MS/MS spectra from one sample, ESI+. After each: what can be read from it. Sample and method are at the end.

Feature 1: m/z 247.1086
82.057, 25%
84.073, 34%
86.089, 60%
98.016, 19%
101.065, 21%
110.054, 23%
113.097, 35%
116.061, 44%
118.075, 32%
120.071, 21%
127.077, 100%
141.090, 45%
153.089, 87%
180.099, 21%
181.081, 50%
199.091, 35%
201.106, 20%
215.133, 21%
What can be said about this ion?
Unassigned. Retention time: 0.6 min.

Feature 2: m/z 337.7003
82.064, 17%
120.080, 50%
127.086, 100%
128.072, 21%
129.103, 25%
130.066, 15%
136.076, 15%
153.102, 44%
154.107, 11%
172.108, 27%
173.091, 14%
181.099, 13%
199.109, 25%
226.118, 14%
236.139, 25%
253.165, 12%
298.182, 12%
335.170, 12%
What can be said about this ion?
Fragments with one fitting formula: 136.076 C8H10NO+, 130.066 C9H8N+, 129.103 C6H13N2O+, 120.080 C8H10N+, 82.064 C5H8N+. Possible markers: 130.066 (indole methylene), 120.080 (phenylalanine immonium). Retention time: 0.6 min.

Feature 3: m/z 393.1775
86.059, 16% (C4H8NO+)
116.071, 9% (C5H10NO2+)
118.086, 29% (C5H12NO2+)
120.081, 100% (C8H10N+)
121.083, 6%
129.103, 6% (C6H13N2O+)
136.076, 6% (C8H10NO+)
141.102, 11% (C7H13N2O+)
166.087, 26% (C9H12NO2+)
167.087, 7%
169.099, 6%
173.129, 14% (C8H17N2O2+)
177.103, 23%
189.087, 86% (C7H13N2O4+)
190.091, 8%
201.124, 6% (C9H17N2O3+)
211.108, 32% (C10H15N2O3+)
228.133, 9% (C10H18N3O3+)
Identity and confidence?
Likely formula C18H24N4O6 ([M+H]+, ion C18H25N4O6+). Confidence 0.79. Retention time: 0.7 min.

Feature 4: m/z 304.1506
84.082, 23%
86.095, 49% (C5H12N+)
102.054, 57%
105.070, 38% (C8H9+)
110.071, 24% (C5H8N3+)
118.086, 100% (C5H12NO2+)
120.082, 39%
121.029, 28% (C7H5O2+)
124.041, 30%
126.093, 24%
127.050, 42% (C5H7N2O2+)
127.086, 26% (C6H11N2O+)
132.101, 34% (C6H14NO2+)
141.065, 40% (C6H9N2O2+)
143.081, 40% (C6H11N2O2+)
143.117, 20% (C7H15N2O+)
166.085, 21%
201.124, 36% (C9H17N2O3+)
What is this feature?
Best ion formula, uncertain: C12H22N3O6+. Confidence 0.61. Retention time: 0.7 min.
Chance of each structure for C12H21N3O6 [M+H]+: Asp-Gly-Ile, CCC(C)C(NC(=O)CNC(=O)C(N)CC(=O)O)C(=O)O (7%); Gly-Glu-Val, CC(C)C(NC(=O)C(CCC(=O)O)NC(=O)CN)C(=O)O (5%); Glu-Gly-Val, CC(C)C(NC(=O)CNC(=O)C(N)CCC(=O)O)C(=O)O (5%); Gly-Asp-Ile, CCC(C)C(NC(=O)C(CC(=O)O)NC(=O)CN)C(=O)O (3%); none of these (80%)

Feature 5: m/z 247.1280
82.065, 33% (C5H8N+)
86.096, 100% (C5H12N+)
99.056, 16% (C4H7N2O+)
108.079, 17%
109.075, 19% (C6H9N2+)
110.023, 15% (C5H4NO2+)
110.058, 20%
113.107, 26% (C6H13N2+)
116.071, 26% (C5H10NO2+)
120.080, 19% (C8H10N+)
125.106, 19% (C7H13N2+)
127.086, 63% (C6H11N2O+)
130.064, 31% (C9H8N+)
132.101, 34% (C6H14NO2+)
153.102, 64% (C8H13N2O+ (C2H6O4 lost))
155.117, 25% (C8H15N2O+ (C2H4O4 lost))
199.108, 24% (C9H15N2O3+ (CH4O2 lost))
201.124, 25% (C9H17N2O3+ (CH2O2 lost))
Identity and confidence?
Best ion formula, uncertain: C10H19N2O5+. Confidence 0.57. Retention time: 0.7 min.

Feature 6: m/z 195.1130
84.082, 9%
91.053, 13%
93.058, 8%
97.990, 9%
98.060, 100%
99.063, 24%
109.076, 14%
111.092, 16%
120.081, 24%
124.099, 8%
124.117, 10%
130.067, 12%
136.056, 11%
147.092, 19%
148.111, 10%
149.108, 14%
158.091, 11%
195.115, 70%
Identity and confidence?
The ion at 98.060 would be the monomer if this is a proton-bound dimer. Precursor loses CH2O2 to 149.108, C2H5NO2 to 120.081. Ranked ion formulas (unconfirmed): C10H15N2O2+ 0.88. If right, neutral C10H14N2O2, [M+H]+. If C10H15N2O2+: fragments: 147.092 C9H11N2+, 120.081 C8H10N+, 111.092 C6H11N2+, 109.076 C6H9N2+, 98.060 C5H8NO+, 91.053 C7H7+. Retention time: 0.8 min.

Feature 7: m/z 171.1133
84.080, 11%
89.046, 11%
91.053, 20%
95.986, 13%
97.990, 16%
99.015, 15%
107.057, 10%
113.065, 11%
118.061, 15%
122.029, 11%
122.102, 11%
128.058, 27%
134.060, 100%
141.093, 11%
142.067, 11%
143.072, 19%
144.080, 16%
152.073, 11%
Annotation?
Best ion formula, uncertain: C8H15N2O2+. Much of the strong signal is not assigned to this ion. Retention time: 0.9 min.

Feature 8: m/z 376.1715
84.044, 30% (C4H6NO+)
86.096, 36% (C5H12N+)
102.053, 42%
110.070, 25%
120.079, 50%
127.088, 29%
129.100, 23%
130.049, 23% (C5H8NO3+)
132.102, 38% (C6H14NO2+)
136.040, 23% (C7H6NO2+)
136.075, 30% (C8H10NO+)
171.077, 23% (C7H11N2O3+)
181.061, 54% (C8H9N2O3+)
201.124, 100% (C9H17N2O3+)
209.058, 25%
217.083, 27% (C8H13N2O5+)
227.067, 32% (C9H11N2O5+)
247.130, 41% (C10H19N2O5+)
Which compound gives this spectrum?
Best ion formula, uncertain: C15H26N3O8+. Confidence 0.57. Retention time: 0.9 min.
Chance of each structure for C15H25N3O8 [M+H]+: Glu-Asp-Leu, CC(C)CC(NC(=O)C(CC(=O)O)NC(=O)C(N)CCC(=O)O)C(=O)O (19%); Glu-Asp-Ile, CCC(C)C(NC(=O)C(CC(=O)O)NC(=O)C(N)CCC(=O)O)C(=O)O (7%); Asp-Glu-Leu, CC(C)CC(NC(=O)C(CCC(=O)O)NC(=O)C(N)CC(=O)O)C(=O)O (4%); Asp-Glu-Ile, CCC(C)C(NC(=O)C(CCC(=O)O)NC(=O)C(N)CC(=O)O)C(=O)O (4%); none of these (66%)

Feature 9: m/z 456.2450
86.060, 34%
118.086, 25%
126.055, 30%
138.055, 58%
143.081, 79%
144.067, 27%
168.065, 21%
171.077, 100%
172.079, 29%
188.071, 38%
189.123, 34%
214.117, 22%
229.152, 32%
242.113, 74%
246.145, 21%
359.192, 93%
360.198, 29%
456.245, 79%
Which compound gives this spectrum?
Fragments with one fitting formula: 138.055 C7H8NO2+, 126.055 C6H8NO2+, 118.086 C5H12NO2+, 86.060 C4H8NO+. Retention time: 0.9 min.

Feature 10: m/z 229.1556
84.080, 5% (C5H10N+)
85.038, 12%
86.060, 4% (C4H8NO+)
86.096, 24% (C5H12N+)
110.072, 4%
113.034, 5% (C4H5N2O2+)
113.109, 12%
116.070, 100% (C5H10NO2+)
117.075, 8%
120.079, 5%
124.074, 4%
127.088, 4%
130.063, 4%
138.055, 6%
139.086, 4%
141.104, 13%
153.102, 4%
210.071, 4%
Best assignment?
[M+H]+ of C11H20N2O3; a weak lead is H-Ile-Pro-OH, CCC(C)C(N)C(=O)N1CCCC1C(=O)O or something close to it. Class: Carboxylic acids and derivatives. Confidence 0.58. Retention time: 1.0 min.

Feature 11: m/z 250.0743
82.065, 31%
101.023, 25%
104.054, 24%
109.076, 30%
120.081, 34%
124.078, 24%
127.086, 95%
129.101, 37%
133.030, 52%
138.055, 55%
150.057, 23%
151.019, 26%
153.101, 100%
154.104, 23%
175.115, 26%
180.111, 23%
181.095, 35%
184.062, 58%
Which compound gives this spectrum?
Likely formula C9H15NO5S ([M+H]+, ion C9H16NO5S+). Retention time: 1.0 min.

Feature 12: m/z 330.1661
84.042, 11%
86.097, 13% (C5H12N+)
110.069, 9%
116.071, 100% (C5H10NO2+)
127.086, 37% (C6H11N2O+)
128.106, 20% (C7H14NO+)
129.102, 11% (C6H13N2O+)
137.047, 11% (C7H7NO2+•)
140.067, 11%
141.102, 29% (C7H13N2O+)
142.087, 44% (C7H12NO2+)
152.070, 12% (C8H10NO2+)
169.098, 20%
170.085, 13%
175.119, 10%
186.127, 13% (C13H16N+)
187.108, 86% (C8H15N2O3+)
188.111, 13%
What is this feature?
Likely formula C14H23N3O6 ([M+H]+, ion C14H24N3O6+). Confidence 0.71. Retention time: 1.0 min.
Chance of each structure for C14H23N3O6 [M+H]+: Asp-Val-Pro, CC(C)C(NC(=O)C(N)CC(=O)O)C(=O)N1CCCC1C(=O)O (21%); none of these (79%)

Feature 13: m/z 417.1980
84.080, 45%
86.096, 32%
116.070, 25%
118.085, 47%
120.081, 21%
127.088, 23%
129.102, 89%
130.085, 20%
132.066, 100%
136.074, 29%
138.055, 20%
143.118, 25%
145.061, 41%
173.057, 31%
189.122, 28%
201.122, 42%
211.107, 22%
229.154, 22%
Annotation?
Fragments with one fitting formula: 138.055 C7H8NO2+, 132.066 C5H10NO3+, 120.081 C8H10N+, 118.085 C5H12NO2+, 116.070 C5H10NO2+, 86.096 C5H12N+, 84.080 C5H10N+. Possible markers: 120.081 (phenylalanine immonium), 86.096 (leucine or isoleucine immonium), 84.080 (lysine or pipecolate immonium). Retention time: 1.0 min.

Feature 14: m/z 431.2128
84.081, 41% (C5H10N+)
86.096, 34% (C5H12N+)
116.071, 93% (C5H10NO2+)
129.101, 67% (C6H13N2O+)
132.065, 39% (C5H10NO3+)
132.103, 34%
143.083, 50%
143.117, 49% (C7H15N2O+)
157.096, 43% (C7H13N2O2+)
159.112, 100% (C7H15N2O2+)
171.076, 72% (C7H11N2O3+)
173.127, 33% (C8H17N2O2+)
183.114, 40% (C9H15N2O2+)
187.109, 54%
189.123, 44% (C8H17N2O3+)
197.129, 35% (C10H17N2O2+)
199.071, 33% (C8H11N2O4+)
227.105, 52% (C13H13N3O+•)
Best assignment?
Best ion formula, uncertain: C18H31N4O8+. This spectrum alone may not be enough to confirm it. Confidence 0.52. Retention time: 1.0 min.

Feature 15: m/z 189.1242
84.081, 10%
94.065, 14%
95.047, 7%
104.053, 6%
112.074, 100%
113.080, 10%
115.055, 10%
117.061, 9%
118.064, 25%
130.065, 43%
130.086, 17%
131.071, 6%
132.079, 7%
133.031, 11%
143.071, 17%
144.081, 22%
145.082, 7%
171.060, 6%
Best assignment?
Best ion formula, uncertain: C8H17N2O3+. Retention time: 1.1 min.

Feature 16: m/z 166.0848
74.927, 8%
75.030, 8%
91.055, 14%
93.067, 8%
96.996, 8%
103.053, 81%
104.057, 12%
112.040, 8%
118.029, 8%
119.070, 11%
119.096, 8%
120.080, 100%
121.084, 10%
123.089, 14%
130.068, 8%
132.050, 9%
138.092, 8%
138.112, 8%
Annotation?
Precursor loses CH2O2 to 120.080. Fragments with one fitting formula: 138.092 C8H12NO+, 120.080 C8H10N+, 119.070 C5H11O3+, 112.040 C5H6NO2+, 103.053 C8H7+. Possible markers: 120.080 (phenylalanine immonium). Retention time: 1.1 min.

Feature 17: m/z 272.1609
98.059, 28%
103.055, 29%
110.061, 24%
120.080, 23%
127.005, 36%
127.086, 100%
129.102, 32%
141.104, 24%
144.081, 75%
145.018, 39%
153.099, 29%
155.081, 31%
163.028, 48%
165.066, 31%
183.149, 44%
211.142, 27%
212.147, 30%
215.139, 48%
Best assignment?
Fragments with one fitting formula: 120.080 C8H10N+, 110.061 C6H8NO+. Possible markers: 120.080 (phenylalanine immonium). Ranked ion formulas (unconfirmed): C12H22N3O4+ 0.18. Retention time: 1.2 min.

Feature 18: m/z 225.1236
82.064, 15%
84.081, 8% (C5H10N+)
91.053, 45% (C7H7+)
95.049, 13% (C6H7O+)
119.049, 31% (C8H7O+)
120.081, 20% (C8H10N+)
123.044, 29% (C7H7O2+)
124.048, 9%
125.071, 12% (C6H9N2O+)
127.086, 37% (C6H11N2O+ (C5H6O2 lost))
130.065, 12% (C9H8N+ (C2H9NO3 lost))
133.077, 8%
134.097, 50% (C9H12N+ (C2H5NO3 lost))
136.075, 100% (C8H10NO+ (C3H7NO2 lost))
147.043, 10% (C9H7O2+ (C2H10N2O lost))
153.103, 9%
165.055, 11% (C9H9O3+ (C2H8N2 lost))
210.077, 9%
What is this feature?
Likely formula C11H16N2O3 ([M+H]+, ion C11H17N2O3+). Confidence 0.82. Retention time: 1.2 min.

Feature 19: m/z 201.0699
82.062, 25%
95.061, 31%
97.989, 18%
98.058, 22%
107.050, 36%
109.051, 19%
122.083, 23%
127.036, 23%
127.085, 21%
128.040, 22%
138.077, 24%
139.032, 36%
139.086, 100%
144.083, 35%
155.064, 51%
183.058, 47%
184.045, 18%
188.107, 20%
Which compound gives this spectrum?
Best ion formula, uncertain: C8H13N2O2S+. Retention time: 1.2 min.

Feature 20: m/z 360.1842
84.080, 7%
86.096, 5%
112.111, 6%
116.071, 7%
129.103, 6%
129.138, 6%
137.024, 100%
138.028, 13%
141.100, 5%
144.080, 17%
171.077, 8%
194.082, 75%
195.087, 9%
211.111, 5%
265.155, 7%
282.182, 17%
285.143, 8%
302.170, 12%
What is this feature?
Fragments with one fitting formula: 144.080 C10H10N+, 129.138 C7H17N2+, 116.071 C5H10NO2+, 112.111 C7H14N+, 84.080 C5H10N+. Retention time: 1.3 min.

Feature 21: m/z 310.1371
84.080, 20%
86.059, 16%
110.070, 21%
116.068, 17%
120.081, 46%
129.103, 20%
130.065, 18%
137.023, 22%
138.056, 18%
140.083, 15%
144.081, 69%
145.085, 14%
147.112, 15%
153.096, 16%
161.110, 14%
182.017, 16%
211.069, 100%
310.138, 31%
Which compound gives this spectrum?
Fragments with one fitting formula: 147.112 C6H15N2O2+, 144.081 C10H10N+, 130.065 C9H8N+, 129.103 C6H13N2O+, 120.081 C8H10N+, 84.080 C5H10N+. Possible markers: 130.065 (indole methylene), 120.081 (phenylalanine immonium), 84.080 (lysine or pipecolate immonium). Retention time: 1.3 min.

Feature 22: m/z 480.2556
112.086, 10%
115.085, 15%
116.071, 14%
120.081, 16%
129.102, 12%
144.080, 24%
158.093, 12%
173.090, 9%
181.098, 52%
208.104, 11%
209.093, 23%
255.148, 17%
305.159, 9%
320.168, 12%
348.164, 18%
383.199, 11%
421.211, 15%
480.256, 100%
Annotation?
Fragments with one fitting formula: 144.080 C10H10N+, 120.081 C8H10N+, 116.071 C5H10NO2+, 112.086 C5H10N3+. Possible markers: 120.081 (phenylalanine immonium). Retention time: 1.3 min.

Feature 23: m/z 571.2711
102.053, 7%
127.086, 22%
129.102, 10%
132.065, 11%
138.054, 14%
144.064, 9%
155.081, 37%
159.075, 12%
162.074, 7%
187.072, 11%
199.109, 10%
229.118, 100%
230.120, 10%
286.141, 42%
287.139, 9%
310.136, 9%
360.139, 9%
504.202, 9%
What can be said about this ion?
Fragments with one fitting formula: 132.065 C5H10NO3+. Retention time: 1.3 min.

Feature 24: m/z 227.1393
82.064, 98% (C5H8N+)
85.040, 35% (C3H5N2O+)
86.059, 63% (C4H8NO+)
114.090, 63% (C6H12NO+)
116.071, 48% (C5H10NO2+)
122.083, 35% (C7H10N2+•)
125.071, 36% (C6H9N2O+)
127.086, 57% (C6H11N2O+)
133.075, 52% (C8H9N2+ (C3H10O3 lost))
134.091, 46%
135.093, 38%
136.111, 48%
137.106, 100% (C8H13N2+ (C3H6O3 lost))
141.103, 47% (C7H13N2O+ (C4H6O2 lost))
149.106, 40%
183.090, 44% (C9H13NO3+•)
191.118, 58% (C11H15N2O+ (2 H2O lost))
227.138, 69% (C11H19N2O3+ precursor)
Best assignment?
Likely formula C11H18N2O3 ([M+H]+, ion C11H19N2O3+). A better scan would help confirm this. Confidence 0.73. Retention time: 1.3 min.

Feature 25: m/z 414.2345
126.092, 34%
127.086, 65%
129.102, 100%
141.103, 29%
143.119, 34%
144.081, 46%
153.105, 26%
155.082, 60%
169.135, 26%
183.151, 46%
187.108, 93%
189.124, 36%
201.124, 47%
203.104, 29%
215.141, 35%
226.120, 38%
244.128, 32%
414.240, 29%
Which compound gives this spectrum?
Fragments with one fitting formula: 144.081 C10H10N+, 143.119 C7H15N2O+, 141.103 C7H13N2O+, 126.092 C7H12NO+. Retention time: 1.3 min.

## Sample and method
The study covers: Staphylococcus aureus, Staphylococcus haemolyticus, Acinetobacter pittii, Pantoea conspicua
MS platform: maXis
Sample: extract: 50% methanol; method: C18 reversed phase, positive mode, maXis Impact; material: bacterial isolate extract
Project: Metabolome vs Metagenome Project
Keywords: Bacteria, ISS
MassIVE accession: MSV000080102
